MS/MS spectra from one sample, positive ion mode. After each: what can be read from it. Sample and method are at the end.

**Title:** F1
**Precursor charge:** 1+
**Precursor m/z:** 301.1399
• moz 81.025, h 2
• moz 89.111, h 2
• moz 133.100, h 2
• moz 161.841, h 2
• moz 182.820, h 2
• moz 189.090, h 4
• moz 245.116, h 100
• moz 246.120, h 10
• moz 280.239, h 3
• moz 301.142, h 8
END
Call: Ion formula probably C16H22NaO4+. (p = 0.74). Eluted at 11.7 min.
Fragment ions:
  245.116 C15H17O3+ (loss of CH5NaO)
  301.142 precursor

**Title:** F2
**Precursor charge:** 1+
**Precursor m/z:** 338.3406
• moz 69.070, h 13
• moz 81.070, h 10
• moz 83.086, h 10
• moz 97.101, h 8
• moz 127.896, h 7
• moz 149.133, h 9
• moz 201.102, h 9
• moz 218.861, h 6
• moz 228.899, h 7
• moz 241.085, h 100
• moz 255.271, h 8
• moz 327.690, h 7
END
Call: Ion formula probably C22H44NO+. Much of the strong signal is not assigned to this ion. Eluted at 11.8 min.

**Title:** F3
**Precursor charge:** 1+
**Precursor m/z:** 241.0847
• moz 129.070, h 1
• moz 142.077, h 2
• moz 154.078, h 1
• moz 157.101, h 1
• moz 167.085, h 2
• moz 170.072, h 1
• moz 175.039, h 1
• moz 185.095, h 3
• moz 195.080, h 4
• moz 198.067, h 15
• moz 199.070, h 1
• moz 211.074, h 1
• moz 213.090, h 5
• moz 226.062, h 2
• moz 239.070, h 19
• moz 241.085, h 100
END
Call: Ion formula C15H13O3+; adduct and structure open. (p = 1.00). Eluted at 11.9 min.
Fragment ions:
  129.070 C10H9+ (loss of C5H4O3)
  157.101 C12H13+ (loss of C3O3)
  167.085 C13H11+ (loss of C2H2O3)
  175.039 C10H7O3+ (loss of C5H6)
  185.095 C13H13O+ (loss of C2O2)
  195.080 C14H11O+ (loss of CH2O2)
  198.067 C13H10O2+•
  213.090 C14H13O2+ (loss of CO)
  241.085 precursor

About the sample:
Listed for the study as a whole: Bacteria, Fungi
Mass spectrometer: Q Exactive Plus
Study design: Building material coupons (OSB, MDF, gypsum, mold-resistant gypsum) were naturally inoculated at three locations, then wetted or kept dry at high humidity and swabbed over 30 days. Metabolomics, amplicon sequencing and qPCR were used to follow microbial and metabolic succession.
Material: building material coupon swab
Setting: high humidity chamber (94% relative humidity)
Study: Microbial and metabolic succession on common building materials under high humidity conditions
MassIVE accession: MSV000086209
